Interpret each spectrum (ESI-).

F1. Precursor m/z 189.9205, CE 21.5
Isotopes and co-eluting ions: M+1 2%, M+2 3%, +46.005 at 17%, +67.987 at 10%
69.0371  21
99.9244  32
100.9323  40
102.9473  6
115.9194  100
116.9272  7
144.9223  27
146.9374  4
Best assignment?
Reads as inorganic or metal-containing ion. Confidence 0.80. RT = 2.5 min

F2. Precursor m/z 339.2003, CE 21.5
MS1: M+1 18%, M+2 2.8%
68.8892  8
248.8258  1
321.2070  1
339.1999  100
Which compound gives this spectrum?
Ion formula probably C19H31O3S-. This scan alone may not settle the call. RT = 2.5 min

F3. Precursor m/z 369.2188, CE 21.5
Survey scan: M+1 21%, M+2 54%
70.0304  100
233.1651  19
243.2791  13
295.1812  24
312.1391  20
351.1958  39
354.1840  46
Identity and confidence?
Ion formula probably C22H29N2O3-. This scan alone may not settle the call. Confidence 0.87. RT = 2.5 min.
Peaks:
  70.0304 = C3H4NO-
  233.1651 = C14H21N2O-
  295.1812 = C19H23N2O- (loss of C3H6O2)

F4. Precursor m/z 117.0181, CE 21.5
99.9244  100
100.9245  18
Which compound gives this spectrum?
Reads as inorganic or metal-containing ion. This scan alone may not settle the call. Confidence 0.78. The spectrum may be mixed. RT = 2.5 min

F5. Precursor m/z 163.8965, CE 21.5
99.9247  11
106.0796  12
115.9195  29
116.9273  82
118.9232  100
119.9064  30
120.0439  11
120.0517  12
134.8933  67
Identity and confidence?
Reads as inorganic or metal-containing ion. Confidence 0.80. RT = 2.5 min

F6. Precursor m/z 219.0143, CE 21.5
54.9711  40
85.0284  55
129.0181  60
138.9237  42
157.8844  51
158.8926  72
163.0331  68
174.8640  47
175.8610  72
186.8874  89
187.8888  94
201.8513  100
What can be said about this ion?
Reads as inorganic or metal-containing ion. Confidence 0.80. RT = 2.5 min

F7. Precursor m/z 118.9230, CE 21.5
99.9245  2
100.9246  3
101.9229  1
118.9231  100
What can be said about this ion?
Reads as inorganic or metal-containing ion. Confidence 0.80. RT = 2.6 min

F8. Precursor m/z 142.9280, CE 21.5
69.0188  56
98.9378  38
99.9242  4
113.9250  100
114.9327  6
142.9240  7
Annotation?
Reads as inorganic or metal-containing ion. This scan alone may not settle the call. Confidence 0.78. RT = 2.6 min

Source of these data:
Organism: Solanum lycopersicum
Instrument: Thermo Q Exactive Plus Orbitrap
Preparation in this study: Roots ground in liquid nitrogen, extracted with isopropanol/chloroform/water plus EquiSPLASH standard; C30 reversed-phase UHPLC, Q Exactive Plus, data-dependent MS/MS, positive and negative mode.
Treatment: control (no waterlogging)
Material: roots
Strain: Moneymaker
Extract: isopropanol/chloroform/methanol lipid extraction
Method: C30 reversed phase, negative mode
Study: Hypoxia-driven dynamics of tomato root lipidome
